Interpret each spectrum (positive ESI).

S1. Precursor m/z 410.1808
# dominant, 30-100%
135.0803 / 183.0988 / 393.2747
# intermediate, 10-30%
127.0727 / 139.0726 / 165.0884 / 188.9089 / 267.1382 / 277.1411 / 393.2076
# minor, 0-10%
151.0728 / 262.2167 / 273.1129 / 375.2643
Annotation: Best ion formula, uncertain: C20H28NO8+. Another ion of the same compound would help confirm this. Some main peaks are unassigned, so the spectrum may be mixed. It comes off at 8.9 min.

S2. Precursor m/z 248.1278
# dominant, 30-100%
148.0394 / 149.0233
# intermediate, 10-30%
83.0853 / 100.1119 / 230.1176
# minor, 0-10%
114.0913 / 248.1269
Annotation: Likely 2-(cyclohexylcarbamoyl)benzoic acid, O=C(O)c1ccccc1C(=O)NC1CCCCC1 (C14H17NO3, [M+H]+). Likely class: Benzene and substituted derivatives. Estimated probability 0.76. It comes off at 9.1 min.
Peak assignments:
- m/z 83.0853 C6H11+
- m/z 100.1119 C6H14N+
- m/z 148.0394 C8H6NO2+
- m/z 149.0233 C8H5O3+ loss of C6H13N
- m/z 230.1176 C14H16NO2+ loss of H2O
- m/z 248.1269 C14H18NO3+ precursor
Possible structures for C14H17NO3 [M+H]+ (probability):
- 2-(cyclohexylcarbamoyl)benzoic acid, O=C(O)c1ccccc1C(=O)NC1CCCCC1: 0.76
- none of these: 0.24

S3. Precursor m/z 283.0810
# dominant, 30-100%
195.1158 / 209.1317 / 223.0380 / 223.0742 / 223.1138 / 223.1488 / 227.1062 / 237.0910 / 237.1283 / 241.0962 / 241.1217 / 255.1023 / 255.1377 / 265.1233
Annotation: Composition C13H15O7+; not identified further. This scan alone may not settle the call. It comes off at 9.2 min.

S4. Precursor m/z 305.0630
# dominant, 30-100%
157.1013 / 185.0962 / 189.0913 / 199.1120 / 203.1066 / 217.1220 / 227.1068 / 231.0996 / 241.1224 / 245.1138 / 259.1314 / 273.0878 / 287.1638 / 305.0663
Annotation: Composition C13H14NaO7+; not identified further. Another ion of the same compound would help confirm this. It comes off at 9.3 min.

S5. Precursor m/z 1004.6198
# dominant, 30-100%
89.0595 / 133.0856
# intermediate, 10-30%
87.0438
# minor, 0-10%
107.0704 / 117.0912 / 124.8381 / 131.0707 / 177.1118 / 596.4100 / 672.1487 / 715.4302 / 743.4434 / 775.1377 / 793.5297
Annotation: Likely OCCOCCOCCOCCOCCOCCOCCOCCOCCOCCOCCOCCOCCOCCOCCOCCOCCOCCOCCOCCOCCOCCO (C44H90O23, [M+NH4]+). Likely class: Organooxygen compounds. Estimated probability 0.73. It comes off at 9.3 min.
Peak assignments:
- m/z 87.0438 C4H7O2+
- m/z 89.0595 C4H9O2+
- m/z 107.0704 C4H11O3+
- m/z 117.0912 C6H13O2+
- m/z 131.0707 C6H11O3+
- m/z 133.0856 C6H13O3+
- m/z 177.1118 C8H17O4+
- m/z 793.5297 C41H77O14+
Possible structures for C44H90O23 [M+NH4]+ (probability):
- OCCOCCOCCOCCOCCOCCOCCOCCOCCOCCOCCOCCOCCOCCOCCOCCOCCOCCOCCOCCOCCOCCO: 0.73
- none of these: 0.27

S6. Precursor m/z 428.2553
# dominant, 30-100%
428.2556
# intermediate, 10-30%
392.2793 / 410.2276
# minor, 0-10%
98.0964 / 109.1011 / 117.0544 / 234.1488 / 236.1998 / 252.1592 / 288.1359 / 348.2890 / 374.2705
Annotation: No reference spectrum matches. No confident formula. Precursor loses HCl to 392.2793, HPO3 to 348.2890. It comes off at 9.3 min.

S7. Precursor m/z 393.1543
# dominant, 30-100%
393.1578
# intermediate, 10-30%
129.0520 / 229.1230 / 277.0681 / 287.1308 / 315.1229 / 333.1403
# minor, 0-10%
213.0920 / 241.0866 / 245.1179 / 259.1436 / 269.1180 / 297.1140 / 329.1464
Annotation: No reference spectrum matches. No confident formula. Precursor loses C6H12O6 to 213.0920. It comes off at 9.4 min.

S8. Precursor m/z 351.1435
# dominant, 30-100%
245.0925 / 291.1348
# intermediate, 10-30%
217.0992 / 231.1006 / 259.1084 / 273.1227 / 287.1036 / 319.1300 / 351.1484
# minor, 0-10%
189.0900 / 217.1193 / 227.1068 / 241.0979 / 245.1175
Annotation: Ion C18H23O7+, likely [M+H]+ of C18H22O7; structure open. Some main peaks are unassigned, so the spectrum may be mixed. It comes off at 9.4 min.

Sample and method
Source given for the study: environmental samples
Acquired on: Q Exactive
Preparation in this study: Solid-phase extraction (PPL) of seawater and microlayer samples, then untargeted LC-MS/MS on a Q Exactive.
Run details: material: total organic matter; extract: solid-phase extraction (PPL); setting: seaspray mesocosm
Title: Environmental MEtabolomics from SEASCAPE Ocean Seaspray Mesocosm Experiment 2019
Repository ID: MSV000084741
